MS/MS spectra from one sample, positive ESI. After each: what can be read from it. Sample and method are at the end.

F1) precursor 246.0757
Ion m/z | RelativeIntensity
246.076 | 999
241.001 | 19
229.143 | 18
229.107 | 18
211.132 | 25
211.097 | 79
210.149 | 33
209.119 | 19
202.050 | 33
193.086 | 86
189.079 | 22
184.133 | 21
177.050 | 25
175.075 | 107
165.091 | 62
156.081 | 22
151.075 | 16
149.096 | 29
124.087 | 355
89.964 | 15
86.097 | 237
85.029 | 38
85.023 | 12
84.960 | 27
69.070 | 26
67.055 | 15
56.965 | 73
Fragments with one fitting formula: 156.081 C11H10N+, 86.097 C5H12N+, 85.029 C4H5O2+, 69.070 C5H9+. Commonly read as 86.097 (leucine or isoleucine immonium), though other structures fit. RT = 90 s

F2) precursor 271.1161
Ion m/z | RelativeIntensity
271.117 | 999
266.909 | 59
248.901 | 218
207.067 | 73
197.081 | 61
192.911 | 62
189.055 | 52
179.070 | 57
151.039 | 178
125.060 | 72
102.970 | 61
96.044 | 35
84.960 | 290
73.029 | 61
Mass differences fit C6H10O4 to 125.060. Fragments with one fitting formula: 73.029 C3H5O2+. RT = 91 s

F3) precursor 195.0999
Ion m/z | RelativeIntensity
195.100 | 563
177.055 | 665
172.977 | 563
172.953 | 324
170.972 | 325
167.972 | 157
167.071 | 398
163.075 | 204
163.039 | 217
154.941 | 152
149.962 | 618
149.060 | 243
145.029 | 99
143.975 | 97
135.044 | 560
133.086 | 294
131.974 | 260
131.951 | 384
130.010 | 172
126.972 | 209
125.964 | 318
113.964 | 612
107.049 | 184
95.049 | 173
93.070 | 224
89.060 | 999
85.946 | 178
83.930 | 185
Fragments with one fitting formula: 93.070 C7H9+, 89.060 C4H9O2+. Commonly read as 89.060 (polyethylene glycol unit), though other structures fit. RT = 92 s

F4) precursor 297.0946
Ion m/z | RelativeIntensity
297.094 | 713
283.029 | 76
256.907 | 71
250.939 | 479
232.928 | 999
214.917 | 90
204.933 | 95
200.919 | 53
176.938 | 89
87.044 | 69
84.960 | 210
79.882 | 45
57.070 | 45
Reads as inorganic or metal-containing ion. RT = 92 s

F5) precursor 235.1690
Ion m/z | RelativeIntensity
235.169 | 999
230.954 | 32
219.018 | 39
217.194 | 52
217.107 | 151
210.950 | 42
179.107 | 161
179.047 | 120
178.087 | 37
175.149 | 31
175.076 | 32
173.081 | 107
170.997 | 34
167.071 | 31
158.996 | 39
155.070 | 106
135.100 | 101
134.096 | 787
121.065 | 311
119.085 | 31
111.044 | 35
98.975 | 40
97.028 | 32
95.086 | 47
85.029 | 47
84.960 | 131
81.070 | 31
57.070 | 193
C15H23O2+; most likely C15H22O2 as [M+H]+. No structure assigned. RT = 93 s

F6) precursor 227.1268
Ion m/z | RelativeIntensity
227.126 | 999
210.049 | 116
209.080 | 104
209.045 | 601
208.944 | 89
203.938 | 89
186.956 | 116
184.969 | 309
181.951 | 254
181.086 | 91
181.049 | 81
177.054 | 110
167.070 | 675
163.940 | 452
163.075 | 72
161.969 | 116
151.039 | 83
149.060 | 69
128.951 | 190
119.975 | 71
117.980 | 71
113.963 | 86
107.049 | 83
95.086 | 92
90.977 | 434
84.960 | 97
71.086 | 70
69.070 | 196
Mass differences fit C2H6O to 181.086, C5H8O4 to 95.086. Fragments with one fitting formula: 95.086 C7H11+, 71.086 C5H11+, 69.070 C5H9+. RT = 93 s

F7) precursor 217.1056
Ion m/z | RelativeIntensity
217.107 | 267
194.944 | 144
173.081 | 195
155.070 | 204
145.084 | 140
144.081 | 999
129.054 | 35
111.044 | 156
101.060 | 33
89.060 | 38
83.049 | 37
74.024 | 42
Tentative composition C10H17O5+. Some main peaks are unassigned, so the spectrum may be mixed. RT = 94 s

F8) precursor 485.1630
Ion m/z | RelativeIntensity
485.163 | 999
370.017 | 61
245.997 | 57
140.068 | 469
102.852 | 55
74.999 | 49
Ion formula C20H30NaO12+; adduct and structure open. Another ion of the same compound would help confirm this. RT = 95 s

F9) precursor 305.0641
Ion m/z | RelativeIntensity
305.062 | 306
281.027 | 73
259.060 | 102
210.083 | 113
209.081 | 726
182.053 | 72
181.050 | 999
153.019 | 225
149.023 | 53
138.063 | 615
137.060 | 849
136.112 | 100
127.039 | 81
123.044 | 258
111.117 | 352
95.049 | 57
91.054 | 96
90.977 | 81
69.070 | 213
Mass differences fit CH2O2 to 259.060. Fragments with one fitting formula: 91.054 C7H7+, 69.070 C5H9+. RT = 96 s

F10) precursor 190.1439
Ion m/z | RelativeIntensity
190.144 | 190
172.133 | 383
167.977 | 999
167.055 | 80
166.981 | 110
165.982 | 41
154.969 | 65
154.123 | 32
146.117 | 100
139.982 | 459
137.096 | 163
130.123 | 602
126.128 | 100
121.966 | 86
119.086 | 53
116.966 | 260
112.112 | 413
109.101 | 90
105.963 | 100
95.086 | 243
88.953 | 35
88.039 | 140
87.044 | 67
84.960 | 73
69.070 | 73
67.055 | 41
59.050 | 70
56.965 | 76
C9H20NO3+; most likely C9H19NO3 as [M+H]+. No structure assigned. Likely class: Carboxylic acids and derivatives. RT = 97 s.
Fragment ions: 190.144 C9H20NO3+ (precursor) | 172.133 C9H18NO2+ loss of H2O | 146.117 C7H16NO2+ loss of C2H4O | 137.096 C9H13O+ loss of 2 H2O + NH3 | 130.123 C7H16NO+ loss of C2H4O2 | 126.128 C8H16N+ loss of CH2O2 + H2O | 119.086 C9H11+ loss of H9NO3 | 112.112 C7H14N+ loss of C2H6O3 | 109.101 C8H13+ loss of CH7NO3 | 95.086 C7H11+ loss of C2H9NO3 | 88.039 C3H6NO2+ | 87.044 C4H7O2+ | 69.070 C5H9+ | 67.055 C5H7+ | 59.050 C3H7O+
Structure candidates for C9H19NO3 [M+H]+, most likely first: 0.08 CCCCCC(O)C(N)CC(=O)O (in silico) | 0.03 CCCCC(O)CC(N)CC(=O)O (in silico) | 0.89 other

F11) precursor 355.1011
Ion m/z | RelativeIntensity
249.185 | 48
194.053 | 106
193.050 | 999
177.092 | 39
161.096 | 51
Tentatively Scopolin, COc1cc2ccc(=O)oc2cc1OC1OC(CO)C(O)C(O)C1O or a related isomer (C16H18O9, [M+H]+). Likely class: Coumarins and derivatives. RT = 98 s.
Fragment ions: 193.050 C10H9O4+ | 161.096 C11H13O+
Structure candidates for C16H18O9 [M+H]+, most likely first: 0.62 Scopolin, COc1cc2ccc(=O)oc2cc1OC1OC(CO)C(O)C(O)C1O | 0.05 Magnolioside, COc1cc2oc(=O)ccc2cc1OC1OC(CO)C(O)C(O)C1O | 0.33 other

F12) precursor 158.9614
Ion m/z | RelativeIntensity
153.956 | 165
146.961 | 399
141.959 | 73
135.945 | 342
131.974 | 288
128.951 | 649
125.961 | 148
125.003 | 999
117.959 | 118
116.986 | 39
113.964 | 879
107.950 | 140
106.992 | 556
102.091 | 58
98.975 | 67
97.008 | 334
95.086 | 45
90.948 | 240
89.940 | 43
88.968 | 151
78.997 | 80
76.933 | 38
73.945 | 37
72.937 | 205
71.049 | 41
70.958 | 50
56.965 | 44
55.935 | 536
Reads as inorganic or metal-containing ion. RT = 99 s

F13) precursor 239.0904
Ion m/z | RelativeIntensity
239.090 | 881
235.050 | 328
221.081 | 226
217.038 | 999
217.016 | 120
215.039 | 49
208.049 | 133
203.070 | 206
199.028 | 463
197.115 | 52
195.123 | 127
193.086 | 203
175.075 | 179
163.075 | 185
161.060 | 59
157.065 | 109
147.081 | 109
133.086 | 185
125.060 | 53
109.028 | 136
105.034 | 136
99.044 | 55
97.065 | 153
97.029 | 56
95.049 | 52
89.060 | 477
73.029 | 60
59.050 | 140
Tentative composition C12H15O5+. This scan alone may not settle the call. RT = 99 s

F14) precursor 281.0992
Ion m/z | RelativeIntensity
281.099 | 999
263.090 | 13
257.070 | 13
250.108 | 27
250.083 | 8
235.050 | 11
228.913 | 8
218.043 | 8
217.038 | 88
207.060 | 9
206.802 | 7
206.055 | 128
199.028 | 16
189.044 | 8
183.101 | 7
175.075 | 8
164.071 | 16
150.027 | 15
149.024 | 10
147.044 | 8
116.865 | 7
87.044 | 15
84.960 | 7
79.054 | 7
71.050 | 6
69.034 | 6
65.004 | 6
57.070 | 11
C12H18NaO6+; most likely C12H18O6 as [M+Na]+. No structure assigned. RT = 99 s

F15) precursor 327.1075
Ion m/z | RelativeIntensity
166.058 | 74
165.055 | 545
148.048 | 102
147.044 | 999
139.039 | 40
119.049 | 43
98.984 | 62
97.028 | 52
[M+H]+ of C15H18O8; probably Coumaroyl Hexoside, O=C(C=Cc1ccc(O)cc1)OC1OC(CO)C(O)C(O)C1O or a near isomer. Likely class: Cinnamic acids and derivatives. RT = 100 s.
Fragment ions: 165.055 C9H9O3+ | 147.044 C9H7O2+ | 119.049 C8H7O+ | 97.028 C5H5O2+
Structure candidates for C15H18O8 [M+H]+, most likely first: 0.32 Coumaroyl Hexoside, O=C(C=Cc1ccc(O)cc1)OC1OC(CO)C(O)C(O)C1O | 0.07 O=C(O)C=Cc1ccc(OC2OC(CO)C(O)C(O)C2O)cc1 | 0.04 O=C(C=Cc1ccccc1O)OC1OC(CO)C(O)C(O)C1O | 0.03 O=C(C=Cc1ccc(O)cc1)OCC1OC(O)C(O)C(O)C1O | 0.03 O=c1ccc2c(o1)CC(OC1OC(CO)C(O)C(O)C1O)C=C2 | 0.51 other

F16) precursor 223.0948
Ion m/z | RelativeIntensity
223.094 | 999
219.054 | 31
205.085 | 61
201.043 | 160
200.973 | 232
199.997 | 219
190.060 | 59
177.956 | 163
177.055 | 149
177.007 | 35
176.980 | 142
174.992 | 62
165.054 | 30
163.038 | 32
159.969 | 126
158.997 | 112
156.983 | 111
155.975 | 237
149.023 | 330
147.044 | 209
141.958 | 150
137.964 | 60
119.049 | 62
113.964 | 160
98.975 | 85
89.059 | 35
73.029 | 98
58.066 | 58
Mass differences fit H2O to 205.085. Fragments with one fitting formula: 89.059 C4H9O2+, 73.029 C3H5O2+, 58.066 C3H8N+. RT = 101 s

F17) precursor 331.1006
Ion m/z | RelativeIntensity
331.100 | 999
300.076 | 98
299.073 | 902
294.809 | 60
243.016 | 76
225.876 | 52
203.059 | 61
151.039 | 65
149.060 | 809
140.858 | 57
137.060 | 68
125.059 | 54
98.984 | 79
Mass differences fit CH4O to 299.073. Tentative formulas, best first: C12H20NaO9+, score 0.28. RT = 102 s

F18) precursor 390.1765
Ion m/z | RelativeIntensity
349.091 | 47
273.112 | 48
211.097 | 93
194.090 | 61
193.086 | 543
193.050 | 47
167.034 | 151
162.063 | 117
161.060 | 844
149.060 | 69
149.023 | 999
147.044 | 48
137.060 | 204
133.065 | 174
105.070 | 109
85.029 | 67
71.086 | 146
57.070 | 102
Tentatively Syringin, COc1cc(C=CCO)cc(OC)c1OC1OC(CO)C(O)C(O)C1O or a related isomer (C17H24O9, [M+NH4]+). RT = 102 s.
Fragment ions: 273.112 C16H17O4+ | 211.097 C11H15O4+ | 193.086 C11H13O3+ | 193.050 C10H9O4+ | 167.034 C8H7O4+ | 161.060 C10H9O2+ | 149.060 C9H9O2+ | 149.023 C8H5O3+ | 147.044 C9H7O2+ | 137.060 C8H9O2+ | 133.065 C9H9O+ | 105.070 C8H9+ | 85.029 C4H5O2+ | 71.086 C5H11+ | 57.070 C4H9+
Structure candidates for C17H24O9 [M+NH4]+, most likely first: 0.54 Syringin, COc1cc(C=CCO)cc(OC)c1OC1OC(CO)C(O)C(O)C1O | 0.04 COc1ccc(C=CCO)c(OC)c1OC1OC(CO)C(O)C(O)C1O | 0.03 C=CC(O)c1cc(OC)c(OC2OC(CO)C(O)C(O)C2O)c(OC)c1 | 0.39 other

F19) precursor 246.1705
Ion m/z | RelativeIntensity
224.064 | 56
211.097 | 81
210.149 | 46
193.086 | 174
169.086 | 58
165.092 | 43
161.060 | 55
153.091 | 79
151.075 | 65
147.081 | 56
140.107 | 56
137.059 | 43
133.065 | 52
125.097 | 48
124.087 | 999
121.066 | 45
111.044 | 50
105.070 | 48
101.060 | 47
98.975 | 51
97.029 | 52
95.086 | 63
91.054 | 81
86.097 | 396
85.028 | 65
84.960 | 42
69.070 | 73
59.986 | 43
Tentative composition C12H24NO4+. RT = 102 s

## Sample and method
Mass spectrometer: Q Exactive
Sample: run type: medium control; material: bedding
Title: ONR RatStudy
Keywords: Sleep Deprivation
